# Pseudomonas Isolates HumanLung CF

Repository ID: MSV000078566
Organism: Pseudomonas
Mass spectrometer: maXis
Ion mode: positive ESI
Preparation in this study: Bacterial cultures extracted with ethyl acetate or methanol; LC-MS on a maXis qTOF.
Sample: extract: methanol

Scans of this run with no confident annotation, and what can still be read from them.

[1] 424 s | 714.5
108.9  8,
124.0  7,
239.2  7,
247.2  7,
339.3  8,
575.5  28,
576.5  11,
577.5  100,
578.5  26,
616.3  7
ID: Probably PE 35:1, C40H78NO8P, as [M+H-H2O]+. Estimated probability 0.75.

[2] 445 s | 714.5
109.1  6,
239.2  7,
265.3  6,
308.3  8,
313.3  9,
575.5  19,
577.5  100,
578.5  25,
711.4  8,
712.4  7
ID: Tentatively the lipid PE 35:1 (C40H78NO8P, [M+H-H2O]+). Estimated probability 0.65.

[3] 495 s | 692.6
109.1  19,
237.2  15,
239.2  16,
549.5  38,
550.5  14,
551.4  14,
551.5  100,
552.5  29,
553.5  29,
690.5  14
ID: Tentative composition C38H79NO7P+. Estimated probability 0.83.

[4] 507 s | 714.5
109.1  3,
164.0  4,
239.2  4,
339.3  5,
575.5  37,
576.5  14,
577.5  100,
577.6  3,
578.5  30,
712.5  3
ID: Tentatively the lipid PE 35:1 (C40H78NO8P, [M+H-H2O]+). This scan alone may not settle the call. Estimated probability 0.61.

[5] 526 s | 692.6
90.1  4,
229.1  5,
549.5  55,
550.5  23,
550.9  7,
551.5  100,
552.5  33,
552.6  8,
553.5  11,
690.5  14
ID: Tentatively the lipid PA O-35:1 (C38H75O7P, [M+NH4]+). This scan alone may not settle the call. Estimated probability 0.53.

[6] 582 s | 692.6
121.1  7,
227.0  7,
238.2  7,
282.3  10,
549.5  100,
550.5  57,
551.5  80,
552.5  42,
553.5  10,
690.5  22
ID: Tentative composition C38H79NO7P+. Estimated probability 0.61.

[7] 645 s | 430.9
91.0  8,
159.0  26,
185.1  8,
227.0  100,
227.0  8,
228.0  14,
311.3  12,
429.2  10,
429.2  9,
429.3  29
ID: Reads as inorganic or metal-containing ion. Estimated probability 0.80.

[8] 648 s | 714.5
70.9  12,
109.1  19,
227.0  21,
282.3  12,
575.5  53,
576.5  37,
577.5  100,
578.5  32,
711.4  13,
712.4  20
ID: Tentatively the lipid PE 35:1 (C40H78NO8P, [M+H-H2O]+).

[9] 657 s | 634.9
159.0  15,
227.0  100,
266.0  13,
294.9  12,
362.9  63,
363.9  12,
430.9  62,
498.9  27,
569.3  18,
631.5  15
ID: Reads as inorganic or metal-containing ion. Estimated probability 0.80.

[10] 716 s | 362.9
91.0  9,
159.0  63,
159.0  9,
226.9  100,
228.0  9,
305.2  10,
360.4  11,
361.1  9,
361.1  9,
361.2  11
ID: Reads as inorganic or metal-containing ion. Estimated probability 0.80.
